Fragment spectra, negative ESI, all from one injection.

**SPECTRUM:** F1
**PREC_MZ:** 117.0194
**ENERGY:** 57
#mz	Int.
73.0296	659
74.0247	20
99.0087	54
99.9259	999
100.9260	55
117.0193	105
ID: Losses from the precursor: CO2 to 73.0296. [M-H]- of C4H6O4, probably Succinic acid, O=C(O)CCC(=O)O. The spectrum may be mixed. Eluted at 2.1 min.

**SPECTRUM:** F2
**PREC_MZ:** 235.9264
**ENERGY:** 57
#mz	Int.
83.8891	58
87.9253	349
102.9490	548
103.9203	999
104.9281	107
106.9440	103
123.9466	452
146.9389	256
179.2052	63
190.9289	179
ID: Reads as inorganic or metal-containing ion. Eluted at 2.1 min.

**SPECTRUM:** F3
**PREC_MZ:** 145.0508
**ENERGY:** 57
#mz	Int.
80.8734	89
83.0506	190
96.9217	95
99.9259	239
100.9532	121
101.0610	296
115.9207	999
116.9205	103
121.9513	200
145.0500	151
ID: Assigned ions: 101.0610 C5H9O2-, 83.0506 C5H7O-. The ion is C6H9O4-. Much of the strong signal is not assigned to this ion. The spectrum may be mixed. Eluted at 2.1 min.

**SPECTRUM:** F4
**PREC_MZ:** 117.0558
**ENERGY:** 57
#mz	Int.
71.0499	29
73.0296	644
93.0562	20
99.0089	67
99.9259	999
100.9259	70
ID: Ion formula probably C5H9O3-. The call may need more than this one scan. The spectrum may be mixed. Eluted at 2.1 min.

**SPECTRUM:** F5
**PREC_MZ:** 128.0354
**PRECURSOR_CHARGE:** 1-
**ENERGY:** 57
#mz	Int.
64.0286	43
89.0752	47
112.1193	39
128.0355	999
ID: The ion is C5H6NO3-. Eluted at 2.1 min.

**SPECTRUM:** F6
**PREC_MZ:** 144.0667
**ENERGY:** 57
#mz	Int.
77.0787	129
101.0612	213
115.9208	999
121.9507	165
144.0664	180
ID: Losses from the precursor: HNCO to 101.0612. Ion formula probably C6H10NO3-. A better scan would help confirm this. Much of the strong signal is not assigned to this ion. Eluted at 2.1 min.

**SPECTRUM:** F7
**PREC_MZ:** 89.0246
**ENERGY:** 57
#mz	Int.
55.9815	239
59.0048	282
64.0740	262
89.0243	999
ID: Ion formula probably C3H5O3-. Eluted at 2.1 min.

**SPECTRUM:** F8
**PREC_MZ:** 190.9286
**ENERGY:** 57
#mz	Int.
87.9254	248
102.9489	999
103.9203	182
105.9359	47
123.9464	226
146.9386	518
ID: Reads as inorganic or metal-containing ion. Eluted at 2.1 min.

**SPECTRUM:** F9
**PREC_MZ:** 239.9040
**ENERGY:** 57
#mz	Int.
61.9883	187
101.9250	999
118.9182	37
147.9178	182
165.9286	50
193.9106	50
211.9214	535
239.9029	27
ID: Reads as inorganic or metal-containing ion. Eluted at 2.1 min.

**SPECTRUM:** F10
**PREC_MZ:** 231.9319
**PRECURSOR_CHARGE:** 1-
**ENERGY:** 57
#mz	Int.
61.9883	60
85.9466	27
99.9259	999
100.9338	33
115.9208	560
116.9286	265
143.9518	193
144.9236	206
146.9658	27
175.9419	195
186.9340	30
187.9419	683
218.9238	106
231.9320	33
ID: Reads as inorganic or metal-containing ion. Eluted at 2.1 min.

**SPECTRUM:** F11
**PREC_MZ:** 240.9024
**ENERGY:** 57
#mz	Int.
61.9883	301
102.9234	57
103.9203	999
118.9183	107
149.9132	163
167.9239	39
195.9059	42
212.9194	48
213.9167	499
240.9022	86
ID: Reads as inorganic or metal-containing ion. Eluted at 2.1 min.

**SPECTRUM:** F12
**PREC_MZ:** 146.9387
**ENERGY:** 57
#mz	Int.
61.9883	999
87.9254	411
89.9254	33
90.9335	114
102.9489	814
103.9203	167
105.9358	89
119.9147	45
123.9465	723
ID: Reads as inorganic or metal-containing ion. Eluted at 2.1 min.

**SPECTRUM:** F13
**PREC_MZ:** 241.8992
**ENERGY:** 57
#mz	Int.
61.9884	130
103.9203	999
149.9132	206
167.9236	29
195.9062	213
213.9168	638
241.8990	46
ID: Reads as inorganic or metal-containing ion. Eluted at 2.1 min.

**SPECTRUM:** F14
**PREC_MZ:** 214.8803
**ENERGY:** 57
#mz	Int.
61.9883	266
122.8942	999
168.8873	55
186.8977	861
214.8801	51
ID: Reads as inorganic or metal-containing ion. Eluted at 2.1 min.

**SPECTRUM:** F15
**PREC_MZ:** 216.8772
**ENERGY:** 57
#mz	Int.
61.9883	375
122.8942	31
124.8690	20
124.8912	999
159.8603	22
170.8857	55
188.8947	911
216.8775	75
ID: Reads as inorganic or metal-containing ion. Eluted at 2.1 min.

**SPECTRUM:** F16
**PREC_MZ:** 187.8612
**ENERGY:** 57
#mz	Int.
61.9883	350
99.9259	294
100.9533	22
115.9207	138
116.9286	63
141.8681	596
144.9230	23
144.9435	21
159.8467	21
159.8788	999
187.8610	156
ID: Reads as inorganic or metal-containing ion. Eluted at 2.2 min.

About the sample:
Organism listed for the study: Eggerthella lenta
Acquired on: Thermo Q Exactive HF hybrid Orbitrap
Sample metadata: time: 56; arg group: R; material: Bacterial culture supernatant; sample: R_2243_TP4i_2; time point: TP4
Project: Time course 3: Growth of Eggerthella lenta in defined media with some samples receiving 13C6 stable isotope labeled arginine (intracellular samples)
Repository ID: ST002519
